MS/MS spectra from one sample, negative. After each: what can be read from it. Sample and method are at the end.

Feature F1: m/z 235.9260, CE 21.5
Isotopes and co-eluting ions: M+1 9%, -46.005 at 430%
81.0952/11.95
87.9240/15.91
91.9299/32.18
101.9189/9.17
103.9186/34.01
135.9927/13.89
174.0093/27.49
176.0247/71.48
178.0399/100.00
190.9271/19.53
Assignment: Reads as inorganic or metal-containing ion. This scan alone may not settle the call. Confidence 0.78. tR 497 s.

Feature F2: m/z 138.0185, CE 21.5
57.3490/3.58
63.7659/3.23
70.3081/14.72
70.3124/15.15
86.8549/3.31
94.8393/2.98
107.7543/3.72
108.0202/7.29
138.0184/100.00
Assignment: Reads as inorganic or metal-containing ion. This scan alone may not settle the call. Confidence 0.78. tR 498 s.

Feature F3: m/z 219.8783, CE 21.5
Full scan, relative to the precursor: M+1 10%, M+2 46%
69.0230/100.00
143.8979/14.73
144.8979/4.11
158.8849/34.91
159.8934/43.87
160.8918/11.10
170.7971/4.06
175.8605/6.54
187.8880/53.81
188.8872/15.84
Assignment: Reads as inorganic or metal-containing ion. Confidence 0.80. tR 498 s.

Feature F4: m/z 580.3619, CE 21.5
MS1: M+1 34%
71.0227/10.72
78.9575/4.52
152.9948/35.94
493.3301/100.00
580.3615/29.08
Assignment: Probably PS O-22:0, C28H56NO9P, as [M-H]-. Confidence 0.83. tR 498 s.
Peak formulas, by exact mass: 152.9948 C3H6O5P-; 493.3301 C25H50O7P- (C3H5NO2 lost); 580.3615 C28H55NO9P- (precursor)

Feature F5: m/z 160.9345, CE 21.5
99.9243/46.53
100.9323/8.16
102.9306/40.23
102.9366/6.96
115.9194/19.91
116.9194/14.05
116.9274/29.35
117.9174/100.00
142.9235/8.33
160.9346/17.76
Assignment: Reads as inorganic or metal-containing ion. Confidence 0.80. The spectrum may be mixed. tR 498 s.

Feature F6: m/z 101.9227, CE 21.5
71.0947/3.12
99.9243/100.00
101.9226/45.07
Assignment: Reads as inorganic or metal-containing ion. This scan alone may not settle the call. Confidence 0.78. The spectrum may be mixed. tR 498 s.

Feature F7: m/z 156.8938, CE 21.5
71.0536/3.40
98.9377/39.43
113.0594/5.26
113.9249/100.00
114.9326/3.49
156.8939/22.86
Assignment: Reads as inorganic or metal-containing ion. Confidence 0.80. The spectrum may be mixed. tR 498 s.

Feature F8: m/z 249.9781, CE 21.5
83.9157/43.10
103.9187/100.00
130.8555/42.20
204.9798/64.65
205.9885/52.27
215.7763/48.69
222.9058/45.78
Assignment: Reads as inorganic or metal-containing ion. Confidence 0.65. The spectrum may be mixed. tR 498 s.

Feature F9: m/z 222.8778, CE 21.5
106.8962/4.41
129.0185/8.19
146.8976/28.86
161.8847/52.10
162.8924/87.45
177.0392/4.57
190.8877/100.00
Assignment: Reads as inorganic or metal-containing ion. Confidence 0.80. tR 499 s.

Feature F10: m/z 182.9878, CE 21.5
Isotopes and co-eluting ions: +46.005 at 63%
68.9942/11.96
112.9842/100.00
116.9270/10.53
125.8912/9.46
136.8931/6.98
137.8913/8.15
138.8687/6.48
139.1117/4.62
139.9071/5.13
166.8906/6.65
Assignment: Reads as inorganic or metal-containing ion. This scan alone may not settle the call. Confidence 0.78. tR 500 s.

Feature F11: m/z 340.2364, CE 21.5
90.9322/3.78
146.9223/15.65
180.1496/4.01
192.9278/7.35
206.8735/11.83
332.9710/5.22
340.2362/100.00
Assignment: Ion formula probably C23H31O2-. The selected precursor is its M+1 isotope peak. tR 500 s.

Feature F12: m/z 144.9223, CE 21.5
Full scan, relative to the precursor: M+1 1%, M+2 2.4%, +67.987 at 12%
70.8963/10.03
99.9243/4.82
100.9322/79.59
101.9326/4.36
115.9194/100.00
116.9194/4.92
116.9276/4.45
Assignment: Reads as inorganic or metal-containing ion. Confidence 0.80. tR 500 s.

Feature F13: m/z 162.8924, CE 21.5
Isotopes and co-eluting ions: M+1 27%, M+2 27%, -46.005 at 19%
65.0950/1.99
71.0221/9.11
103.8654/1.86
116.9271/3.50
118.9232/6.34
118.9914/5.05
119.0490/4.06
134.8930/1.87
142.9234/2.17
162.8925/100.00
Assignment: Reads as inorganic or metal-containing ion. This scan alone may not settle the call. Confidence 0.78. tR 501 s.

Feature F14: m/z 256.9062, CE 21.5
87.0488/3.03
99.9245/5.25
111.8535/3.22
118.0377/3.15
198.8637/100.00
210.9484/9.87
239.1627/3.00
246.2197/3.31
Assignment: Reads as inorganic or metal-containing ion. This scan alone may not settle the call. Confidence 0.78. tR 501 s.

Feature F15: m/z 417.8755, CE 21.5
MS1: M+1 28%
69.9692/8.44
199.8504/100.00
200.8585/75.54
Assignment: Reads as inorganic or metal-containing ion. Confidence 0.80. tR 501 s.

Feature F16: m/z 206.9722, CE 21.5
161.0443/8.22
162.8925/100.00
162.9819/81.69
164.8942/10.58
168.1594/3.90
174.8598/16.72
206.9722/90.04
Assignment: Reads as inorganic or metal-containing ion. Confidence 0.80. The spectrum may be mixed. tR 501 s.

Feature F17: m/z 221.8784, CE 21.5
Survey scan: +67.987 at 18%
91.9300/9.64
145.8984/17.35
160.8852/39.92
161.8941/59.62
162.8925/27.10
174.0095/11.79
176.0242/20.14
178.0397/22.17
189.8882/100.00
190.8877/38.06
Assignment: Reads as inorganic or metal-containing ion. Confidence 0.80. tR 501 s.

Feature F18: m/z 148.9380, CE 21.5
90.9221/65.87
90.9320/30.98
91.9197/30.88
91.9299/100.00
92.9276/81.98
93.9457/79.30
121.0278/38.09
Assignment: Reads as inorganic or metal-containing ion. Confidence 0.80. The spectrum may be mixed. tR 502 s.

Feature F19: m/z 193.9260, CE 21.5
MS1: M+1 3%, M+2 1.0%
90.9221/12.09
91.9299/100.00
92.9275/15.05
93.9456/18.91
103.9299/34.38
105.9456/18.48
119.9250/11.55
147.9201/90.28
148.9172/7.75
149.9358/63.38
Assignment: Reads as inorganic or metal-containing ion. Confidence 0.80. tR 502 s.

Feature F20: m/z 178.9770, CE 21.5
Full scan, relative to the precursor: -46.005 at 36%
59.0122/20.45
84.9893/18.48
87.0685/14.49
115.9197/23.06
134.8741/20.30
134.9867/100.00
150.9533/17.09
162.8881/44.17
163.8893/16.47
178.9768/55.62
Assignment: Reads as inorganic or metal-containing ion. Confidence 0.80. tR 503 s.

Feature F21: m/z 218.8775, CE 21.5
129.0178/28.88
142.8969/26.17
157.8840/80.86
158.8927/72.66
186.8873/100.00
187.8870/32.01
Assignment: Reads as inorganic or metal-containing ion. Confidence 0.80. tR 503 s.

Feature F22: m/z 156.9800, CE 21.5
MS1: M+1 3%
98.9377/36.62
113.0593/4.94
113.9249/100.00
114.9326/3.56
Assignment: Reads as inorganic or metal-containing ion. Confidence 0.80. tR 504 s.

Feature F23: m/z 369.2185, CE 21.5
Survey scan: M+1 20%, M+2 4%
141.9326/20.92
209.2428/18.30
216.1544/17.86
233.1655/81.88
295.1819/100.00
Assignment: Ion formula probably C22H29N2O3-. This scan alone may not settle the call. Confidence 0.79. tR 504 s.
Peak formulas, by exact mass: 233.1655 C14H21N2O-; 295.1819 C19H23N2O- (C3H6O2 lost)

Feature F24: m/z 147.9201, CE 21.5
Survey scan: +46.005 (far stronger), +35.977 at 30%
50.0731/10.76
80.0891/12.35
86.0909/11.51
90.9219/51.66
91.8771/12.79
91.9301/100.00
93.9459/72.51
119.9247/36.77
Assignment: Reads as inorganic or metal-containing ion. Confidence 0.80. tR 504 s.

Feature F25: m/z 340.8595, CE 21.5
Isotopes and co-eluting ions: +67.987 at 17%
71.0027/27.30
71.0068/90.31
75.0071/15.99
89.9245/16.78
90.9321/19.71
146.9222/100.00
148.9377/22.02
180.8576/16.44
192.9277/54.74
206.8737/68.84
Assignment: Reads as inorganic or metal-containing ion. Confidence 0.80. tR 505 s.

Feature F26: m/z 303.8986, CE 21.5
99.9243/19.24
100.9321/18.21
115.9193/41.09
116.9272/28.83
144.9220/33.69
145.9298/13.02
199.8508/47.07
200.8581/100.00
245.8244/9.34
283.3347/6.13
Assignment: Reads as inorganic or metal-containing ion. Confidence 0.80. tR 505 s.

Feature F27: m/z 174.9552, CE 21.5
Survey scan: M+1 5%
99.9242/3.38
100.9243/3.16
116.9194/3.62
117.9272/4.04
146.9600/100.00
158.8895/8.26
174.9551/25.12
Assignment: Reads as inorganic or metal-containing ion. Confidence 0.80. tR 505 s.

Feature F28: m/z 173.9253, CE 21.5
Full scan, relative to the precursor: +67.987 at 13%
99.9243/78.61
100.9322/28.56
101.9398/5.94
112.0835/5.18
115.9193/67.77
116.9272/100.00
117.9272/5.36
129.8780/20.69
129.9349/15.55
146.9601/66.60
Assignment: Reads as inorganic or metal-containing ion. Confidence 0.80. tR 506 s.

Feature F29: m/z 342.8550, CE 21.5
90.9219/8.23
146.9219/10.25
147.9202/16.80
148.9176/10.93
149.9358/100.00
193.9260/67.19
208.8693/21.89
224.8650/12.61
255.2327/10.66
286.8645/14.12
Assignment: Reads as inorganic or metal-containing ion. Confidence 0.80. tR 506 s.

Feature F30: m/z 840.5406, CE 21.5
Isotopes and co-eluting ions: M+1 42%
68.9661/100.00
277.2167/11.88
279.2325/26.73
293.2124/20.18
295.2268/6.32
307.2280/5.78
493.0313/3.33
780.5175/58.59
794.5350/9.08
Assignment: Composition C45H79NO11P-; not identified further. Confidence 0.99. tR 506 s.
Peak formulas, by exact mass: 277.2167 C18H29O2-; 279.2325 C18H31O2-; 293.2124 C18H29O3-; 307.2280 C19H31O3-; 780.5175 C43H75NO9P- (C2H4O2 lost); 794.5350 C44H77NO9P- (CH2O2 lost)

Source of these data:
Source: Solanum lycopersicum
Mass spectrometer: Thermo Q Exactive Plus Orbitrap
Strain: Moneymaker
Method: C30 reversed phase, negative mode
Treatment: hypoxia (48 h waterlogging)
Extract: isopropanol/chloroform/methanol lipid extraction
Material: roots
This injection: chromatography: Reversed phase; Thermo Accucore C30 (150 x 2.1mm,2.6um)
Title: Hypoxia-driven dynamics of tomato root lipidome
